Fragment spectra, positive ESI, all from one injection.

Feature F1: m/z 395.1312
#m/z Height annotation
57.034 1 C3H5O+
69.034 2 C4H5O+
73.029 3 C3H5O2+
85.029 5 C4H5O2+
97.029 2 C5H5O2+
161.060 2 C10H9O2+
185.042 3 C6H10NaO5+
232.070 10 C11H13NaO4+•
233.078 7 C11H14NaO4+
395.131 100 precursor
Assignment: [M+Na]+ of C17H24O9; probably Syringin, COc1cc(C=CCO)cc(OC)c1OC1OC(CO)C(O)C(O)C1O or a near isomer. Estimated probability 0.80. Energy setting: 27.5.
Chance of each structure for C17H24O9 [M+Na]+: Syringin, COc1cc(C=CCO)cc(OC)c1OC1OC(CO)C(O)C(O)C1O: 0.80 | C=CC(O)c1cc(OC)c(OC2OC(CO)C(O)C(O)C2O)c(OC)c1: 0.07 | other: 0.13

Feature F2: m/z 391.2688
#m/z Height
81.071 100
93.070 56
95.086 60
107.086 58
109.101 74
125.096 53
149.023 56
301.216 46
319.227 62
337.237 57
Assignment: Losses from the precursor: 3 H2O to 337.237. By mass alone: 125.096 C8H13O+, 109.101 C8H13+, 107.086 C8H11+, 95.086 C7H11+, 93.070 C7H9+, 81.071 C6H9+. Formula: undetermined. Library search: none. Energy setting: 27.5.

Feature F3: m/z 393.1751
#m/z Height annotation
55.055 100 C4H7+
57.034 23 C3H5O+
69.034 22 C4H5O+
73.029 61 C3H5O2+
83.086 69 C6H11+
85.029 29 C4H5O2+
97.029 54 C5H5O2+
115.039 33 C5H7O3+
133.050 47 C5H9O4+
393.172 48 precursor
Assignment: Likely formula C17H28O10 ([M+H]+, ion C17H29O10+). Estimated probability 0.71. Energy setting: 27.5.

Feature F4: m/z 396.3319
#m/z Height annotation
57.071 33 C4H9+
71.086 31 C5H11+
85.102 26 C6H13+
89.060 100 C4H9O2+
133.086 43 C6H13O3+
177.113 13 C8H17O4+
185.190 5 C12H25O+
229.216 11
239.149 22 C10H23O6+
379.305 52 C20H43O6+
Assignment: [M+NH4]+ of C20H42O6; a weak lead is 2-[2-[2-[2-(2-decoxyethoxy)ethoxy]ethoxy]ethoxy]ethanol, CCCCCCCCCCOCCOCCOCCOCCOCCO or something close to it. Likely class: Organooxygen compounds. Estimated probability 0.52. Energy setting: 27.5.
Chance of each structure for C20H42O6 [M+NH4]+: 2-[2-[2-[2-(2-decoxyethoxy)ethoxy]ethoxy]ethoxy]ethanol, CCCCCCCCCCOCCOCCOCCOCCOCCO: 0.52 | CCCCC(C)CCCCOCCOCCOCCOCCOCCO: 0.06 | CCCCCCC(C)CCOCCOCCOCCOCCOCCO: 0.05 | CC(C)CCCCCCCOCCOCCOCCOCCOCCO: 0.04 | CCCCCC(C)CCCOCCOCCOCCOCCOCCO: 0.04 | other: 0.29

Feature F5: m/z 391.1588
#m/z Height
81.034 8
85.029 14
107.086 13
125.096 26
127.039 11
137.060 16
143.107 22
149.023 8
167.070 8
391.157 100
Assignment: Formula candidates: C17H27O10+ (score 0.54, explains 88%). Top candidate: [M+H]+ of C17H26O10. If C17H27O10+: fragments: 167.070 C9H11O3+, 149.023 C8H5O3+, 143.107 C8H15O2+, 137.060 C8H9O2+, 127.039 C6H7O3+, 125.096 C8H13O+, 107.086 C8H11+, 85.029 C4H5O2+, 81.034 C5H5O+. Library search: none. Energy setting: 27.5.

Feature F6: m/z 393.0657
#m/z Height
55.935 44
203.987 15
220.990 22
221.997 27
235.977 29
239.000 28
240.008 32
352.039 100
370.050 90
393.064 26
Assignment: Formula: undetermined. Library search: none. Energy setting: 27.5.

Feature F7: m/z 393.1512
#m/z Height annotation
95.086 7 C7H11+
121.101 7 C9H13+
177.164 15
195.174 7
216.088 100
225.065 9
230.104 10
240.088 55
300.109 54 C14H14N5O3+
393.151 43 precursor
Assignment: Tentatively COC(=O)NC(C(=O)OC)C(O)Cc1c(C)nc2n(C)c3nc[nH]c3c(=O)n12 (C16H20N6O6, [M+H]+). Likely class: Carboxylic acids and derivatives. Estimated probability 0.64. Energy setting: 27.5.
Chance of each structure for C16H20N6O6 [M+H]+: COC(=O)NC(C(=O)OC)C(O)Cc1c(C)nc2n(C)c3nc[nH]c3c(=O)n12: 0.64 | COC(=O)NC(CC(O)c1c(C)nc2n(C)c3nc[nH]c3c(=O)n12)C(=O)OC (in silico): 0.03 | other: 0.33

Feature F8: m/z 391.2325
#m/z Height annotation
69.034 20 C4H5O+
81.071 21 C6H9+
85.029 47 C4H5O2+
93.070 24 C7H9+
107.086 24 C8H11+
151.112 100 C10H15O+
169.122 85 C10H17O2+
175.148 26 C13H19+
193.159 28 C13H21O+
229.180 92 C13H25O3+
Assignment: Likely formula C19H34O8 ([M+H]+, ion C19H35O8+). Estimated probability 0.88. Energy setting: 27.5.

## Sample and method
Source given for the study: Lespedeza thunbergii subsp. Formosa
Mass spectrometer: Q Exactive
Dataset: Reference metabolome of Lespedeza thunbergii subsp. Formosa, several tissues, redundant spectra removed
